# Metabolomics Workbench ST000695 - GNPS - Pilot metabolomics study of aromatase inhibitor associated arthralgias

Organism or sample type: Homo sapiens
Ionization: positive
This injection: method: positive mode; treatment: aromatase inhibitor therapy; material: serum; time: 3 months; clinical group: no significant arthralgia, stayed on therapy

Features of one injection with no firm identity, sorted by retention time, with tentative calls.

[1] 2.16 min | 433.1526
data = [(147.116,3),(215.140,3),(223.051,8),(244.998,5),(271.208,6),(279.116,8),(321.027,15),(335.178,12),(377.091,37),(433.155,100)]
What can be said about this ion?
Neutral losses: C4H8 to 377.091, H3PO4 to 335.178. Ranked ion formulas (unconfirmed): C24H27NaO4P+ 0.09.

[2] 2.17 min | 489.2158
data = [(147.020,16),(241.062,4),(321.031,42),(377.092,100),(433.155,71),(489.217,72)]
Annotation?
Ion formula probably C23H39O7P2+. Another ion of the same compound would help confirm this.
Peak formulas, by exact mass: m/z 489.217 precursor | m/z 433.155 C19H31O7P2+ | m/z 377.092 C15H23O7P2+ | m/z 321.031 C11H15O7P2+ | m/z 147.020 C5H8O3P+

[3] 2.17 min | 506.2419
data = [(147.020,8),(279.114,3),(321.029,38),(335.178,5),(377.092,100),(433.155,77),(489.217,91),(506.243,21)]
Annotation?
C23H42NO7P2+; most likely C23H38O7P2 as [M+NH4]+. No structure assigned.
Peak formulas, by exact mass: m/z 506.243 precursor | m/z 489.217 C23H39O7P2+ | m/z 433.155 C19H31O7P2+ | m/z 377.092 C15H23O7P2+ | m/z 335.178 C19H28O3P+ | m/z 321.029 C11H15O7P2+ | m/z 147.020 C5H8O3P+
Structure candidates for C23H38O7P2 [M+NH4]+, most likely first: CC(C)(C)c1cc(C(C)(C)C)c(OP2OCC3(CO2)COP(=O)(O)OC3)c(C(C)(C)C)c1 (in silico): 0.18 | other: 0.82

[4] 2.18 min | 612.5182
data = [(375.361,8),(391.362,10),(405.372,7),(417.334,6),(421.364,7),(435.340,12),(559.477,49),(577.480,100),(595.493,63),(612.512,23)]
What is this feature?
C36H70NO6+; most likely C36H66O6 as [M+NH4]+. No structure assigned.
Peak formulas, by exact mass: m/z 595.493 C36H67O6+ | m/z 577.480 C36H65O5+ | m/z 559.477 C36H63O4+ | m/z 405.372 C27H49O2+ | m/z 375.361 C26H47O+

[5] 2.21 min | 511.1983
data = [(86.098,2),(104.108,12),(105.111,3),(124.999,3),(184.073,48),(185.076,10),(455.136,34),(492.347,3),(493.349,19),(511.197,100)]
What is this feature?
Neutral losses: C4H8 to 455.136. Fragments with one fitting formula: 104.108 C5H14NO+. Possible markers: 104.108 (choline).

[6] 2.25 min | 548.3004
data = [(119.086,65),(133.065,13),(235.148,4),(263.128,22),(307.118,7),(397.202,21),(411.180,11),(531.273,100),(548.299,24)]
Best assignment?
C33H42NO6+; most likely C33H38O6 as [M+NH4]+. No structure assigned.
Peak formulas, by exact mass: m/z 548.299 precursor | m/z 531.273 C33H39O6+ | m/z 411.180 C24H27O6+ | m/z 397.202 C24H29O5+ | m/z 307.118 C16H19O6+ | m/z 263.128 C15H19O4+ | m/z 133.065 C9H9O+ | m/z 119.086 C9H11+

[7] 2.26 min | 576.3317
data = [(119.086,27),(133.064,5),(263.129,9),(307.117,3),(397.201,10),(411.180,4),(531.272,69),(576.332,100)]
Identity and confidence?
Fragments with one fitting formula: 119.086 C9H11+. Ranked ion formulas (unconfirmed): C35H46NO6+ 0.26; C28H51NO9P+ 0.16.

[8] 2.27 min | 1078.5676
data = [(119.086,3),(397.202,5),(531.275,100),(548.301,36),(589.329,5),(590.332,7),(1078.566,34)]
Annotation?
Ion formula probably C66H80NO12+. Another ion of the same compound would help confirm this. Much of the strong signal is not assigned to this ion.

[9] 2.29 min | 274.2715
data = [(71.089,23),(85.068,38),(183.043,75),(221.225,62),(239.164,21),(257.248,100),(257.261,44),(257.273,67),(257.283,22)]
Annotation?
Ion formula probably C16H36NO2+. A better scan would help confirm this.

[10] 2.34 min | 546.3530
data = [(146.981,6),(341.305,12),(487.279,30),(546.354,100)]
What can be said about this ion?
Likely the lipid LPC 18:0 (C26H54NO7P, [M+Na]+).
Peak formulas, by exact mass: m/z 546.354 precursor | m/z 487.279 C23H45NaO7P+ | m/z 341.305 C21H41O3+ | m/z 146.981 C2H5NaO4P+

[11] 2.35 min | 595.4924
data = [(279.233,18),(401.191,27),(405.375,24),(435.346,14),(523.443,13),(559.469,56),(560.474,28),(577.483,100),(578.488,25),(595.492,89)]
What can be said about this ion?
The ion is C36H67O6+. A better scan would help confirm this.

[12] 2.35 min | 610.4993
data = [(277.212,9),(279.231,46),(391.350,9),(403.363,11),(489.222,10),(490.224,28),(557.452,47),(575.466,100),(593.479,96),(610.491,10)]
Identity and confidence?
Ion formula probably C36H68NO6+. A better scan would help confirm this.
Peak formulas, by exact mass: m/z 593.479 C36H65O6+ | m/z 575.466 C36H63O5+ | m/z 279.231 C18H31O2+

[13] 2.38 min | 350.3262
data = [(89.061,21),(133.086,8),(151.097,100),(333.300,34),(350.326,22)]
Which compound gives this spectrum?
Tentatively 2-[2-(2-tridecoxyethoxy)ethoxy]ethanol, CCCCCCCCCCCCCOCCOCCOCCO or a related isomer (C19H40O4, [M+NH4]+). Likely class: Organooxygen compounds.
Peak formulas, by exact mass: m/z 350.326 precursor | m/z 333.300 C19H41O4+ | m/z 151.097 C6H15O4+
Structure candidates for C19H40O4 [M+NH4]+, most likely first: 2-[2-(2-tridecoxyethoxy)ethoxy]ethanol, CCCCCCCCCCCCCOCCOCCOCCO: 0.51 | other: 0.49

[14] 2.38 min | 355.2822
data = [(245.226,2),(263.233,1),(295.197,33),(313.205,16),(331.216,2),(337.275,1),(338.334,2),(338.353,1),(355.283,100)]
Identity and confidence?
The ion is C19H40NaO4+. Another ion of the same compound would help confirm this.

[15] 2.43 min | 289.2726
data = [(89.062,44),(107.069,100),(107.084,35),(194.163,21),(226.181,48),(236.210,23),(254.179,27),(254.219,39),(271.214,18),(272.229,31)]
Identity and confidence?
Unknown.

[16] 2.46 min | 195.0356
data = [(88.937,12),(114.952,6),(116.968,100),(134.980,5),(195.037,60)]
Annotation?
Reads as inorganic or metal-containing ion.

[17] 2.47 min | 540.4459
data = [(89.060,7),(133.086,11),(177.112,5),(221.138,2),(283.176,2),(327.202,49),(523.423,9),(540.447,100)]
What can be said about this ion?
C28H62NO8+; most likely C28H58O8 as [M+NH4]+. No structure assigned.
Peak formulas, by exact mass: m/z 540.447 precursor | m/z 523.423 C28H59O8+ | m/z 327.202 C14H31O8+ | m/z 283.176 C12H27O7+
Structure candidates for C28H58O8 [M+NH4]+, most likely first: CCCCCCCCCCCCCCOCCOCCOCCOCCOCCOCCOCCO: 0.26 | CCCCCCCCCCCCC(C)OCCOCCOCCOCCOCCOCCOCCO (in silico): 0.06 | other: 0.68

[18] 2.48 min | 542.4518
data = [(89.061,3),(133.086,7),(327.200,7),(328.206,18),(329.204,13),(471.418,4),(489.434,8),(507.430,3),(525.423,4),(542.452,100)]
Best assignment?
Ion formula probably C28H62NO8+. What was isolated is the M+2 isotope of that ion.

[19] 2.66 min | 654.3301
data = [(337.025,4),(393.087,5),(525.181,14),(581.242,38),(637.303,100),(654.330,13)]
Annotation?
Tentatively CC(C)(C)c1ccc(OP2(=O)OCC3(CO2)COP(=O)(Oc2ccc(C(C)(C)C)cc2C(C)(C)C)OC3)c(C(C)(C)C)c1 (C33H50O8P2, [M+NH4]+).
Peak formulas, by exact mass: m/z 654.330 precursor | m/z 637.303 C33H51O8P2+ | m/z 581.242 C29H43O8P2+ | m/z 525.181 C25H35O8P2+ | m/z 393.087 C15H23O8P2+
Structure candidates for C33H50O8P2 [M+NH4]+, most likely first: CC(C)(C)c1ccc(OP2(=O)OCC3(CO2)COP(=O)(Oc2ccc(C(C)(C)C)cc2C(C)(C)C)OC3)c(C(C)(C)C)c1: 0.63 | other: 0.37

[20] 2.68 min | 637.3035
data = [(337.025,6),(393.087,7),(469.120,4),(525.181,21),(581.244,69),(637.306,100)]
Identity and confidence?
Ion formula probably C33H51O8P2+. Another ion of the same compound would help confirm this.
Peak formulas, by exact mass: m/z 637.306 precursor | m/z 581.244 C29H43O8P2+ | m/z 525.181 C25H35O8P2+ | m/z 469.120 C21H27O8P2+ | m/z 393.087 C15H23O8P2+

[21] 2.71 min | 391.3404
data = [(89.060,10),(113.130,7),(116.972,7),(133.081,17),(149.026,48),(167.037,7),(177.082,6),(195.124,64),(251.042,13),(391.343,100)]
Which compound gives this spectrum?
Ion formula probably C22H47O5+. Another ion of the same compound would help confirm this.

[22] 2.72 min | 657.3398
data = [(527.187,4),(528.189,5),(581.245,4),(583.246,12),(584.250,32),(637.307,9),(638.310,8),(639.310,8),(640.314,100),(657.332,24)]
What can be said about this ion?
Neutral losses: NH3 to 640.314. Ranked ion formulas (unconfirmed): C40H48F2N2O2P+ 0.09; C32H53N2O10S+ 0.08.

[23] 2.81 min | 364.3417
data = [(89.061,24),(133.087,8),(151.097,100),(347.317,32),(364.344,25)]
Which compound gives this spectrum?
[M+NH4]+ of C20H42O4; probably 2-[2-(2-tetradecoxyethoxy)ethoxy]ethanol, CCCCCCCCCCCCCCOCCOCCOCCO or a near isomer. Likely class: Organooxygen compounds.
Peak formulas, by exact mass: m/z 364.344 precursor | m/z 347.317 C20H43O4+ | m/z 151.097 C6H15O4+
Structure candidates for C20H42O4 [M+NH4]+, most likely first: 2-[2-(2-tetradecoxyethoxy)ethoxy]ethanol, CCCCCCCCCCCCCCOCCOCCOCCO: 0.72 | other: 0.28

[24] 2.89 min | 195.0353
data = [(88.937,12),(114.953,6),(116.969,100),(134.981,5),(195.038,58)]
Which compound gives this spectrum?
Reads as inorganic or metal-containing ion.

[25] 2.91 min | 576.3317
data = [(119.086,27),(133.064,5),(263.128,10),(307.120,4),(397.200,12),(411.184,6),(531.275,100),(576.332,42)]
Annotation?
Neutral losses: C2H7N to 531.275. Fragments with one fitting formula: 119.086 C9H11+. Ranked ion formulas (unconfirmed): C35H46NO6+ 0.45.

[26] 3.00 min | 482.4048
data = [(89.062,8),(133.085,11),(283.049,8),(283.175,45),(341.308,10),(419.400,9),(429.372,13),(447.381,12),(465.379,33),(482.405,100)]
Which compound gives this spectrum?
C25H56NO7+; most likely C25H52O7 as [M+NH4]+. No structure assigned. Likely class: Organooxygen compounds. A better scan would help confirm this.
Peak formulas, by exact mass: m/z 482.405 precursor | m/z 465.379 C25H53O7+ | m/z 283.175 C12H27O7+
Structure candidates for C25H52O7 [M+NH4]+, most likely first: CCCCCCCCCCCCCOCCOCCOCCOCCOCCOCCO: 0.18 | CCCCCCCCCCCC(C)OCCOCCOCCOCCOCCOCCO (in silico): 0.08 | other: 0.74

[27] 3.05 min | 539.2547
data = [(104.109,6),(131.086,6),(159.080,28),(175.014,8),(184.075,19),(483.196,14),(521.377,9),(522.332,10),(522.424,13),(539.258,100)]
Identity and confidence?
Neutral losses: C4H8 to 483.196. Fragments with one fitting formula: 131.086 C10H11+.

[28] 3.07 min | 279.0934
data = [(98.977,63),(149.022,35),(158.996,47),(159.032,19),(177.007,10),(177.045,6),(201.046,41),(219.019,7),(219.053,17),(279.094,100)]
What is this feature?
The ion is C18H16OP+. Much of the strong signal is not assigned to this ion.

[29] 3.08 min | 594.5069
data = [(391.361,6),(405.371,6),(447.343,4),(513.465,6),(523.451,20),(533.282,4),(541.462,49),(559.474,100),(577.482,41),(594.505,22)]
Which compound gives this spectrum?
C36H68NO5+; most likely C36H64O5 as [M+NH4]+. No structure assigned.
Peak formulas, by exact mass: m/z 594.505 precursor | m/z 577.482 C36H65O5+ | m/z 559.474 C36H63O4+ | m/z 541.462 C36H61O3+ | m/z 523.451 C36H59O2+ | m/z 513.465 C35H61O2+

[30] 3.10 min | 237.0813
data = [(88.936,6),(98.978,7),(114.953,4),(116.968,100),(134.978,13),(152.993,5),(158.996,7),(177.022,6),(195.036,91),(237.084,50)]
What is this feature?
Reads as calcium adduct ion (CaC8H21O3S+).

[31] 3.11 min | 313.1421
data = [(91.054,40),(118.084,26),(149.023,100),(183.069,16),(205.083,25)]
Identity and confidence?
[M+H]+ of C19H20O4; probably Benzyl butyl phthalate, CCCCOC(=O)c1ccccc1C(=O)OCc1ccccc1 or a near isomer. Likely class: Benzene and substituted derivatives.
Peak formulas, by exact mass: m/z 149.023 C8H5O3+ | m/z 91.054 C7H7+
Structure candidates for C19H20O4 [M+H]+, most likely first: Benzyl butyl phthalate, CCCCOC(=O)c1ccccc1C(=O)OCc1ccccc1: 0.44 | other: 0.56

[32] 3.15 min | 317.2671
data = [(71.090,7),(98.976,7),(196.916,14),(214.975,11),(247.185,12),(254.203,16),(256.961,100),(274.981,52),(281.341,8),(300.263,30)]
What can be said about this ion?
Ion formula probably C18H37O4+. A better scan would help confirm this. Much of the strong signal is not assigned to this ion.

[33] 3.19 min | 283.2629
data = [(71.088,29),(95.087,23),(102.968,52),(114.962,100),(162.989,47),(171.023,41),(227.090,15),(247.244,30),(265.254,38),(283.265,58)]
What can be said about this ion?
The ion is C18H35O2+. Much of the strong signal is not assigned to this ion.

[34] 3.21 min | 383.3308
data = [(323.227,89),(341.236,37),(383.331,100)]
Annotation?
Ion formula probably C27H43O+. This spectrum alone may not be enough to confirm it. Much of the strong signal is not assigned to this ion.
